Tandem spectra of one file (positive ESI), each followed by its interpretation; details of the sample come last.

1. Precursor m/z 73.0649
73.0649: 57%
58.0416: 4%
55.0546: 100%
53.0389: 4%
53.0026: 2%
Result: Likely formula C4H8O ([M+H]+, ion C4H9O+). Observed at 6.0 min.
Candidates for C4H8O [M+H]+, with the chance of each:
Butanone, CCC(C)=O: 47%
2-methylpropanal, CC(C)C=O: 11%
something else: 42%
Fragment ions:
73.0649 C4H9O+ (precursor)
55.0546 C4H7+ (loss of H2O)

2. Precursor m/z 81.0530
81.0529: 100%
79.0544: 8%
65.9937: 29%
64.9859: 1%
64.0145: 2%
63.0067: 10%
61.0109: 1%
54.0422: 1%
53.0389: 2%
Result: Ion formula probably C5H6N+. The selected precursor is its M+1 isotope peak. Observed at 6.0 min.

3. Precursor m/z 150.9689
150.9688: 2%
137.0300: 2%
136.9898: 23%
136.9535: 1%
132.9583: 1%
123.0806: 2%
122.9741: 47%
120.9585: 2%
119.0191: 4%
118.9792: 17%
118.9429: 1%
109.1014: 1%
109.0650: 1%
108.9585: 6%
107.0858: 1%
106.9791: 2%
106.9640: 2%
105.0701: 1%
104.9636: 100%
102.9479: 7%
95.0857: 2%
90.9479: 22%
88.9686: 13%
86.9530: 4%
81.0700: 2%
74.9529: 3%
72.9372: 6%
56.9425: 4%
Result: Reads as inorganic or metal-containing ion. Observed at 6.0 min.

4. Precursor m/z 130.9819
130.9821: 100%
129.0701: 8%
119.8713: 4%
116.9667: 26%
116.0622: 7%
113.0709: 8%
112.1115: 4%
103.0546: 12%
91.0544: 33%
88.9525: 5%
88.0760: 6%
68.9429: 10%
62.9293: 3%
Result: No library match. Formula: undetermined. Observed at 6.0 min.

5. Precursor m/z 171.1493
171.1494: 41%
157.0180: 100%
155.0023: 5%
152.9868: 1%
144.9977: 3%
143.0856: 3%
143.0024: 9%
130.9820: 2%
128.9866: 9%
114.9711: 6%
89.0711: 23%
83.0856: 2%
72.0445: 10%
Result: Ion formula probably C9H19N2O+. Much of the strong signal is not assigned to this ion. Observed at 6.1 min.

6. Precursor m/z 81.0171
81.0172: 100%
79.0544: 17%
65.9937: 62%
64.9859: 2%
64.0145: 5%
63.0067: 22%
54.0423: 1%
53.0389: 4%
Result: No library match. Formula: undetermined. Mass differences fit H2O to 63.0067. Observed at 6.1 min.

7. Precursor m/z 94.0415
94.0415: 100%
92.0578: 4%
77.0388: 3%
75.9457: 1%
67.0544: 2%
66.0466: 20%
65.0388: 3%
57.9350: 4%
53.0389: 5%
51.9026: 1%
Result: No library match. Formula: undetermined. Mass differences fit CO to 66.0466. Small ions: 77.0388 C6H5+, 65.0388 C5H5+, 53.0389 C4H5+. Observed at 6.1 min.

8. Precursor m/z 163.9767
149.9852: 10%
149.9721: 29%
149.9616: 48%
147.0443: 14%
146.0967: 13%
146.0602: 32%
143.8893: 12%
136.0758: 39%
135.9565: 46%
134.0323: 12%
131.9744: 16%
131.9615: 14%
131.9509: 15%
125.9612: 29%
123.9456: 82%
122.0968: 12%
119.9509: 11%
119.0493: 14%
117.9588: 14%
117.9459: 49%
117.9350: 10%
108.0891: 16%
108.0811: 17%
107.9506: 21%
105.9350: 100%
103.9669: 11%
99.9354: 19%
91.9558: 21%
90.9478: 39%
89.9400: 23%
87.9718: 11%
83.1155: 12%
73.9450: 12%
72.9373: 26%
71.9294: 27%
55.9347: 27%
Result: Reads as inorganic or metal-containing ion. Observed at 6.1 min.

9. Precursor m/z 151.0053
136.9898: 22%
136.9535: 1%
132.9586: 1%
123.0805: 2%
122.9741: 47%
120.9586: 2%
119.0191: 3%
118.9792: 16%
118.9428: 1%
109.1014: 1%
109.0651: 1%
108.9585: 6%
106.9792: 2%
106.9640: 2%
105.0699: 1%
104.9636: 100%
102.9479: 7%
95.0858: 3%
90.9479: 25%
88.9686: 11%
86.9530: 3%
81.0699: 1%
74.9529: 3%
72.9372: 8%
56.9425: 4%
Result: Reads as inorganic or metal-containing ion. Observed at 6.1 min.

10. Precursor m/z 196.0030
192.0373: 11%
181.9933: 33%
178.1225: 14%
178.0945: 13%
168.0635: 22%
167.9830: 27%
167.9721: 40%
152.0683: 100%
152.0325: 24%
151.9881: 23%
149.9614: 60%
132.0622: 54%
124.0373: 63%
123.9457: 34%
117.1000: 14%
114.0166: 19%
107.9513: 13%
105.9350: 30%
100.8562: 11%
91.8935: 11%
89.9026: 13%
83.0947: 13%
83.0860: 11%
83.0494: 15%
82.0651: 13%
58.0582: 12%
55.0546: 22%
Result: Reads as iron adduct ion (FeC4H12O5+). This scan alone may not settle the call. Observed at 6.1 min.

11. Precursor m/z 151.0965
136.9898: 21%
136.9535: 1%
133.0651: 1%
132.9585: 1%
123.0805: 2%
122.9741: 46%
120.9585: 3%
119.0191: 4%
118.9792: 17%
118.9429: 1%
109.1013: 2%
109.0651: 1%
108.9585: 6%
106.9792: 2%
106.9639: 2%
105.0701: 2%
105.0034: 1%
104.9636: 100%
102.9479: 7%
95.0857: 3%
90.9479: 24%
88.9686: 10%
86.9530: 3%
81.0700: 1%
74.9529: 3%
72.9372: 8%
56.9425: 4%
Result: Likely formula C6H14O4 ([M+H]+, ion C6H15O4+). Much of the strong signal is not assigned to this ion. Observed at 6.1 min.

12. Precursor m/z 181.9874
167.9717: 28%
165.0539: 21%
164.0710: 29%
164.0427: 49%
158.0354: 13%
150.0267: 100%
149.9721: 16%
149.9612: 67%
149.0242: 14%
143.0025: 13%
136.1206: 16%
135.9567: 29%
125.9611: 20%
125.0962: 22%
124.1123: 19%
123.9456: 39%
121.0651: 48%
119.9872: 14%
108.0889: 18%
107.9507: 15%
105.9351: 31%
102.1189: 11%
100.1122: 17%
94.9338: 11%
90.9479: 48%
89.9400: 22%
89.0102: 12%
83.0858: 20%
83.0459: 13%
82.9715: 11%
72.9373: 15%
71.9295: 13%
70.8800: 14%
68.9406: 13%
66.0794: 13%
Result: Reads as inorganic or metal-containing ion. Observed at 6.1 min.

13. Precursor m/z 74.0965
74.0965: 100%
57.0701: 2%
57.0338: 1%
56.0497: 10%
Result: Ion formula probably C4H12N+. May be an in-source fragment. Observed at 6.1 min.

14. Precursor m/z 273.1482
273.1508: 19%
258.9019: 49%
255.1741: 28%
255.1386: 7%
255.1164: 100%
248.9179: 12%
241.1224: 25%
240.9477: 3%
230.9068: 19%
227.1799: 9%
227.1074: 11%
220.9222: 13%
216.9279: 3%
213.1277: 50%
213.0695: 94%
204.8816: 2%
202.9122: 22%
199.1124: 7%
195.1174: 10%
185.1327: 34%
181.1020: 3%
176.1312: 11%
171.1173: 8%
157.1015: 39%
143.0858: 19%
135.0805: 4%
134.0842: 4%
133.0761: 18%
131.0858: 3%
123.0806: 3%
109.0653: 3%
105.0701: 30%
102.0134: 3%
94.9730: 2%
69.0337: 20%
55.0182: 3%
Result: Ion formula probably C17H21O3+. This scan alone may not settle the call. Much of the strong signal is not assigned to this ion. Observed at 6.2 min.

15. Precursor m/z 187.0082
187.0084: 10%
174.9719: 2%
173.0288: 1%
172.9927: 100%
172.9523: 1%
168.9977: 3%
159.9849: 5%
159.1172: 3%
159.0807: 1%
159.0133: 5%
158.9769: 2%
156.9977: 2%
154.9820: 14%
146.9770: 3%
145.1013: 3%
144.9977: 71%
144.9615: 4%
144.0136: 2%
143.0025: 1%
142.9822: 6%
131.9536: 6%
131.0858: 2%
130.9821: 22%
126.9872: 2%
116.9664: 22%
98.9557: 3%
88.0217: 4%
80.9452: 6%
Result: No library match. Formula: undetermined. Mass differences fit CH4O to 154.9820, C2H2O to 144.9977. Observed at 6.2 min.

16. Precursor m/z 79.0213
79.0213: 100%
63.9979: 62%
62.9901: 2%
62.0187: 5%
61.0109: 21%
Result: [M+H]+ of C2H6OS: Dimethyl sulfoxide, C[S+](C)[O-]. Observed at 6.2 min.
Candidates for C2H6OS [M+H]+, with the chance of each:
Dimethyl sulfoxide, C[S+](C)[O-]: 90%
something else: 10%
Fragment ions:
79.0213 C2H7OS+ (precursor)
61.0109 C2H5S+ (loss of H2O)

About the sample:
Instrument: Q Exactive HF
Study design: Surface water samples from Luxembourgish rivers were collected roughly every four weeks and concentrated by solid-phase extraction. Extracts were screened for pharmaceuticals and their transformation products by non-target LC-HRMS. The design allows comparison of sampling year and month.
Method: LC-HRMS Q Exactive HF, positive mode
Setting: river, Luxembourg monitoring
Extract: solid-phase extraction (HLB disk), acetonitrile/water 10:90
Material: river surface water
Study: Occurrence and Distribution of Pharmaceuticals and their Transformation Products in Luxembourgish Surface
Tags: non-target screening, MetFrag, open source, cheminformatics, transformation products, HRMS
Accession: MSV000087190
